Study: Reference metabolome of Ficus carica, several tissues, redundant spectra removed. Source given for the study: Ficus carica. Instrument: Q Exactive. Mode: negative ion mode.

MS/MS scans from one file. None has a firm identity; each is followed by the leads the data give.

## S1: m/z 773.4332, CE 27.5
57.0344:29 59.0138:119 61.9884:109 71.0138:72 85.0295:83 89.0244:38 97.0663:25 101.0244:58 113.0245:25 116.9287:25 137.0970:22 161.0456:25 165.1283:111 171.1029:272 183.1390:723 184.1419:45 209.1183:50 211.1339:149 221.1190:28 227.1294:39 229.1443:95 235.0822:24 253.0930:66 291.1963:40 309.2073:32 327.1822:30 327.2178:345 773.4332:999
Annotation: By mass alone: 171.1029 C9H15O3-, 101.0244 C4H5O3-, 89.0244 C3H5O3-, 85.0295 C4H5O2-, 71.0138 C3H3O2-, 59.0138 C2H3O2-. No formula scored well. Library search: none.

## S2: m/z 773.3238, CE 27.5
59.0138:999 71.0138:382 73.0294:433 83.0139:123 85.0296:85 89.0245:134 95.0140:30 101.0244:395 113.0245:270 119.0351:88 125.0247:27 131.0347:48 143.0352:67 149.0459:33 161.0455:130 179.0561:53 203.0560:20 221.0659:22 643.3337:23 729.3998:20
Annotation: C36H53O18-; most likely C35H52O16 as [M+HCOO]-. No structure assigned. Class: Steroids and steroid derivatives. (p = 0.75).
Fragment ions: 59.0138: C2H3O2- | 71.0138: C3H3O2- | 73.0294: C3H5O2- | 83.0139: C4H3O2- | 85.0296: C4H5O2- | 89.0245: C3H5O3- | 101.0244: C4H5O3- | 113.0245: C5H5O3- | 119.0351: C4H7O4- | 131.0347: C5H7O4- | 143.0352: C6H7O4- | 161.0455: C6H9O5- | 179.0561: C6H11O6-

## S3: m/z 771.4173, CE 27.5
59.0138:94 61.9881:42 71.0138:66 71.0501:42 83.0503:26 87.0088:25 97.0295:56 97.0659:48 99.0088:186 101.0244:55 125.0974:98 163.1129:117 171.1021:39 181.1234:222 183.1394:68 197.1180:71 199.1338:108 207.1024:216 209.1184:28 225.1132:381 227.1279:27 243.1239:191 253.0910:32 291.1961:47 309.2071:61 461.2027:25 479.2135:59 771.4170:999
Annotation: Ion formula probably C39H63O15-. (p = 0.59).
Fragment ions: 59.0138: C2H3O2- | 71.0138: C3H3O2- | 71.0501: C4H7O- | 83.0503: C5H7O- | 87.0088: C3H3O3- | 97.0295: C5H5O2- | 97.0659: C6H9O- | 99.0088: C4H3O3- | 101.0244: C4H5O3- | 125.0974: C8H13O- | 163.1129: C11H15O- | 171.1021: C9H15O3- | 181.1234: C11H17O2- | 183.1394: C11H19O2- | 197.1180: C11H17O3- | 199.1338: C11H19O3- | 207.1024: C12H15O3- | 209.1184: C12H17O3- | 225.1132: C12H17O4- | 243.1239: C12H19O5- | 309.2071: C18H29O4- | 461.2027: C21H33O11- | 479.2135: C21H35O12- | 771.4170: precursor

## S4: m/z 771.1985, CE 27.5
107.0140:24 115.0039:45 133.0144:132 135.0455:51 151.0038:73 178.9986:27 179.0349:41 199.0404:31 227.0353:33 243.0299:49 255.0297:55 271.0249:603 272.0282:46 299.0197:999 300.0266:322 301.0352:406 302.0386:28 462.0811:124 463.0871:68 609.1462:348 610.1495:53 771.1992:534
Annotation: [M-H]- of C33H40O21; a weak lead is Quercetin 3-galactoside-7-neohesperidoside, CC1OC(OC2C(Oc3cc(O)c4c(=O)c(OC5OC(CO)C(O)C(O)C5O)c(-c5ccc(O)c(O)c5)oc4c3)OC(CO)C(O)C2O)C(O)C(O)C1O or something close to it. Class: Flavonoids. (p = 0.53).
Fragment ions: 115.0039: C4H3O4- | 133.0144: C4H5O5- | 135.0455: C8H7O2- | 179.0349: C9H7O4- | 243.0299: C13H7O5- | 301.0352: C15H9O7- | 462.0811: C21H18O12-• | 609.1462: C27H29O16- (C6H10O5 lost) | 771.1992: precursor
Ranked candidates for C33H40O21 [M-H]-: 20% CC1OC(Oc2c(-c3ccc(O)c(O)c3)oc3cc(OC4OC(CO)C(O)C(O)C4O)cc(O)c3c2=O)C(OC2OC(CO)C(O)C(O)C2O)C(O)C1O | 15% CC1OC(OC2C(Oc3c(-c4ccc(O)c(O)c4)oc4cc(OC5OC(CO)C(O)C(O)C5O)cc(O)c4c3=O)OC(CO)C(O)C2O)C(O)C(O)C1O | 13% Quercetin 3-galactoside-7-neohesperidoside, CC1OC(OC2C(Oc3cc(O)c4c(=O)c(OC5OC(CO)C(O)C(O)C5O)c(-c5ccc(O)c(O)c5)oc4c3)OC(CO)C(O)C2O)C(O)C(O)C1O | 12% quercetin 3-rutinoside-7-galactoside, CC1OC(OCC2OC(Oc3c(-c4ccc(O)c(O)c4)oc4cc(OC5OC(CO)C(O)C(O)C5O)cc(O)c4c3=O)C(O)C(O)C2O)C(O)C(O)C1O | 40% not listed

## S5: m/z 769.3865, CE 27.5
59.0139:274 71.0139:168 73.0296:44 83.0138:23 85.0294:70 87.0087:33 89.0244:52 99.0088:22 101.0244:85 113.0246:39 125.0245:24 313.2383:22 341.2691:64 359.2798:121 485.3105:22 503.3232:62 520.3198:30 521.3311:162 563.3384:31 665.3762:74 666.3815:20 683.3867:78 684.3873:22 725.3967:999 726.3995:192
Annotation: C35H61O18-; most likely C35H62O18 as [M-H]-. No structure assigned. (p = 0.84).
Fragment ions: 59.0139: C2H3O2- | 71.0139: C3H3O2- | 73.0296: C3H5O2- | 85.0294: C4H5O2- | 89.0244: C3H5O3- | 101.0244: C4H5O3- | 359.2798: C20H39O5- | 503.3232: C26H47O9- | 665.3762: C32H57O14- (C3H4O4 lost) | 683.3867: C32H59O15- (C3H2O3 lost) | 725.3967: C34H61O16- (CO2 lost)

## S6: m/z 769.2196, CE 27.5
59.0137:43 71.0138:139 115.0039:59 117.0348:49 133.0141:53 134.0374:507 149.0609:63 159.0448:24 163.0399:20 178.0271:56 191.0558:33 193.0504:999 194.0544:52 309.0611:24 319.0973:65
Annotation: C34H41O20-; most likely C34H42O20 as [M-H]-. No structure assigned. (p = 0.80).
Fragment ions: 59.0137: C2H3O2- | 71.0138: C3H3O2- | 115.0039: C4H3O4- | 117.0348: C8H5O- | 133.0141: C4H5O5- | 134.0374: C8H6O2-• | 149.0609: C9H9O2- | 193.0504: C10H9O4- | 319.0973: C20H15O4-

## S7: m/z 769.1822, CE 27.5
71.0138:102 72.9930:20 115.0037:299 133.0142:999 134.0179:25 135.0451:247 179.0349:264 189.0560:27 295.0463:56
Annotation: By mass alone: 115.0037 C4H3O4-, 71.0138 C3H3O2-. No formula scored well. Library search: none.

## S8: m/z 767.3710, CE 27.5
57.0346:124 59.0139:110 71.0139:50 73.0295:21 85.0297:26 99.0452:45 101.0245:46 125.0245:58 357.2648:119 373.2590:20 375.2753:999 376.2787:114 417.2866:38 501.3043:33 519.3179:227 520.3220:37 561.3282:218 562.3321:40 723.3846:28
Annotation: Ion formula probably C35H59O18-. (p = 0.59).
Fragment ions: 57.0346: C3H5O- | 59.0139: C2H3O2- | 71.0139: C3H3O2- | 99.0452: C5H7O2- | 101.0245: C4H5O3- | 125.0245: C6H5O3- | 357.2648: C20H37O5- | 375.2753: C20H39O6- | 519.3179: C26H47O10- | 561.3282: C28H49O11-

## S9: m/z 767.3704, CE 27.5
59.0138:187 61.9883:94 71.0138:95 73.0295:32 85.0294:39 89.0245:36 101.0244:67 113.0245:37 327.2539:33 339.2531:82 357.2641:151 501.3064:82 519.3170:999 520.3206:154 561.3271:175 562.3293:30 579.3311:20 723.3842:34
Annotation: By mass alone: 101.0244 C4H5O3-, 71.0138 C3H3O2-, 59.0138 C2H3O2-. No formula scored well. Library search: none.

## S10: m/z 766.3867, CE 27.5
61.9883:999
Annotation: Ion formula probably C35H60NO17-. (p = 0.54)

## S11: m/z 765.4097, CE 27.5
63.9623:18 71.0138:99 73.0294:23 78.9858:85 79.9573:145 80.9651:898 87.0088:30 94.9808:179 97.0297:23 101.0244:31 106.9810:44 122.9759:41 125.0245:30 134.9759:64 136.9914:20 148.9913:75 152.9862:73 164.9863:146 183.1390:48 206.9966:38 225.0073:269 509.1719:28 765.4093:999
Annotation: Ion formula probably C37H65O14S-. (p = 0.50).
Fragment ions: 71.0138: C3H3O2- | 78.9858: CH3O2S- | 80.9651: HO3S- | 94.9808: CH3O3S- | 106.9810: C2H3O3S- | 122.9759: C2H3O4S- | 134.9759: C3H3O4S- | 148.9913: C4H5O4S- | 152.9862: C3H5O5S- | 164.9863: C4H5O5S- | 183.1390: C11H19O2- | 206.9966: C6H7O6S- | 225.0073: C6H9O7S- | 765.4093: precursor

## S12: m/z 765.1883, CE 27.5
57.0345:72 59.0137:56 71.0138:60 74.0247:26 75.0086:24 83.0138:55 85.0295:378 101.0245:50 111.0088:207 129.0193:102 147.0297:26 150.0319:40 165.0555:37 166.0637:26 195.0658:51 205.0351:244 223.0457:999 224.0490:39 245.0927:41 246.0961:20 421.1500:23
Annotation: Ion formula probably C34H37O20-. (p = 0.80).
Fragment ions: 57.0345: C3H5O- | 59.0137: C2H3O2- | 71.0138: C3H3O2- | 83.0138: C4H3O2- | 85.0295: C4H5O2- | 101.0245: C4H5O3- | 111.0088: C5H3O3- | 129.0193: C5H5O4- | 195.0658: C10H11O4- | 205.0351: C7H9O7- | 223.0457: C7H11O8-

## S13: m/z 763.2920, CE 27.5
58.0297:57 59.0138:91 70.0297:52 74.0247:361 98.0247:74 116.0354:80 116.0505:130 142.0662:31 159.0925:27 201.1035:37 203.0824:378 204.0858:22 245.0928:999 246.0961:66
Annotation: By mass alone: 116.0505 C8H6N-, 116.0354 C4H6NO3-, 98.0247 C4H4NO2-, 74.0247 C2H4NO2-, 70.0297 C3H4NO-, 59.0138 C2H3O2-, 58.0297 C2H4NO-. Commonly read as 74.0247 (glycinate), though other structures fit. No formula scored well. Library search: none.

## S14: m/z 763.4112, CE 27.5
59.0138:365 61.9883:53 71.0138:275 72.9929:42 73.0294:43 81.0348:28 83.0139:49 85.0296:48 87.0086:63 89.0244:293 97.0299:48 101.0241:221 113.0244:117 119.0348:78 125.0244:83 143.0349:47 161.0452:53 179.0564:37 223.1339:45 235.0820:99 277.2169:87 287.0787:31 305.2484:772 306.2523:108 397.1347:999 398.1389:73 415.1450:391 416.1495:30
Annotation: By mass alone: 125.0244 C6H5O3-, 113.0244 C5H5O3-, 101.0241 C4H5O3-, 89.0244 C3H5O3-, 87.0086 C3H3O3-, 71.0138 C3H3O2-, 59.0138 C2H3O2-. Commonly read as 89.0244 (lactate), though other structures fit. No formula scored well. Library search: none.

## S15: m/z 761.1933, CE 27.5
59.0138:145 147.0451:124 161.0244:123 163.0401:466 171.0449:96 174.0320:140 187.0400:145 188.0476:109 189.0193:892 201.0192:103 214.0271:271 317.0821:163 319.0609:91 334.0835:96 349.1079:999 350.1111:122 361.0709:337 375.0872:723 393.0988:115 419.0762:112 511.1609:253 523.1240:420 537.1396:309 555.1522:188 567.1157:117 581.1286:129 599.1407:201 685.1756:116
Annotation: C35H37O19-; most likely C35H38O19 as [M-H]-. No structure assigned. (p = 0.85).
Fragment ions: 59.0138: C2H3O2- | 147.0451: C9H7O2- | 161.0244: C9H5O3- | 163.0401: C9H7O3- | 171.0449: C11H7O2- | 174.0320: C10H6O3-• | 187.0400: C11H7O3- | 188.0476: C11H8O3-• | 317.0821: C20H13O4- | 319.0609: C19H11O5- | 349.1079: C21H17O5- | 375.0872: C22H15O6- | 393.0988: C22H17O7- | 511.1609: C27H27O10- | 523.1240: C27H23O11- | 537.1396: C28H25O11- | 555.1522: C28H27O12- | 567.1157: C28H23O13- (C7H14O6 lost) | 599.1407: C29H27O14- (C6H10O5 lost)
